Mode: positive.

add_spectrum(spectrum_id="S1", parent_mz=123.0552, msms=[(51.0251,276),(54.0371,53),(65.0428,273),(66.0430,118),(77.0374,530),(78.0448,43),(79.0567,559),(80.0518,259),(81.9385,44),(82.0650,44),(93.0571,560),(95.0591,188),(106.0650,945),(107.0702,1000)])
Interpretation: C6H7N2O+; most likely C6H6N2O as [M+H]+. No structure assigned. Some main peaks are unassigned, so the spectrum may be mixed. Observed at 34.9 min.

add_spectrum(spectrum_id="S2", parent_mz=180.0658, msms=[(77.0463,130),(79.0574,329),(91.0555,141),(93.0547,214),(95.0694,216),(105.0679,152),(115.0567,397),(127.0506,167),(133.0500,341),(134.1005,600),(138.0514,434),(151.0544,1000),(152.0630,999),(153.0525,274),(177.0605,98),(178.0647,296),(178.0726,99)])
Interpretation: Small ions: 91.0555 C7H7+. Observed at 34.9 min.

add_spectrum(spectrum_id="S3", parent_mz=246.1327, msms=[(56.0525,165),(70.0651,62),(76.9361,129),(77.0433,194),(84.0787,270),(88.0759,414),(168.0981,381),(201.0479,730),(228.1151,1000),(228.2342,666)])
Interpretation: Small ions: 88.0759 C4H10NO+, 70.0651 C4H8N+. Observed at 34.9 min.

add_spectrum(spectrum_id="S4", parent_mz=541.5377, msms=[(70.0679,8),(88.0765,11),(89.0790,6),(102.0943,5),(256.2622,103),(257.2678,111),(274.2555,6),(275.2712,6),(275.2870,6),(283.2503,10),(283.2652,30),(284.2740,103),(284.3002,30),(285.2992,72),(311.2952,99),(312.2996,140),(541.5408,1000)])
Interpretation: Composition C34H70NO3+; not identified further. The selected precursor is its M+1 isotope peak. Observed at 35.0 min.

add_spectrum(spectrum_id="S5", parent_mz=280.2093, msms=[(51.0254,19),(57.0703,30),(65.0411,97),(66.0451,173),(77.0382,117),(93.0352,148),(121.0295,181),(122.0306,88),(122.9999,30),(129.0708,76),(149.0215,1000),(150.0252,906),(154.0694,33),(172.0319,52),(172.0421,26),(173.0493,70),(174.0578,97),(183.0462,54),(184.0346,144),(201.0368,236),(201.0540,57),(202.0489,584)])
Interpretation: Small ions: 77.0382 C6H5+. Observed at 35.0 min.

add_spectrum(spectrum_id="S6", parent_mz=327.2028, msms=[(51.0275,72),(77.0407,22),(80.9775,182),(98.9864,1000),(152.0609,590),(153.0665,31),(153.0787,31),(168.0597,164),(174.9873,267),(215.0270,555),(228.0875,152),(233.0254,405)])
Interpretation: Tentative composition C14H31O8+. The call may need more than this one scan. Some main peaks are unassigned, so the spectrum may be mixed. Observed at 35.0 min.

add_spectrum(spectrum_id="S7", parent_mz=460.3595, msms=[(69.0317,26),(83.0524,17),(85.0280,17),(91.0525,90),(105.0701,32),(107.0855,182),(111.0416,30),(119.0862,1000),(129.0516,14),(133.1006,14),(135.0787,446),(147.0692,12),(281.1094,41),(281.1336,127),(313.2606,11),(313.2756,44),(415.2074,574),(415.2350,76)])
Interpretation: Small ions: 119.0862 C9H11+, 107.0855 C8H11+. Observed at 35.0 min.

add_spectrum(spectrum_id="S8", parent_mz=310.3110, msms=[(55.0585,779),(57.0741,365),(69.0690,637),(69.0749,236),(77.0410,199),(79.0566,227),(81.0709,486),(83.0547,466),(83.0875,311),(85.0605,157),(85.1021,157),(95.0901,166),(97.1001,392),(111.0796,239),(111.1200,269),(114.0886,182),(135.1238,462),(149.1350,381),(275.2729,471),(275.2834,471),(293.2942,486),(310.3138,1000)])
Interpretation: Tentative composition C20H40NO+. Some main peaks are unassigned, so the spectrum may be mixed. Observed at 35.0 min.

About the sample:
Source given for the study: vinegar
Instrument: Agilent 5977B,  TripleTOF5600
Material: commercial vinegar
Data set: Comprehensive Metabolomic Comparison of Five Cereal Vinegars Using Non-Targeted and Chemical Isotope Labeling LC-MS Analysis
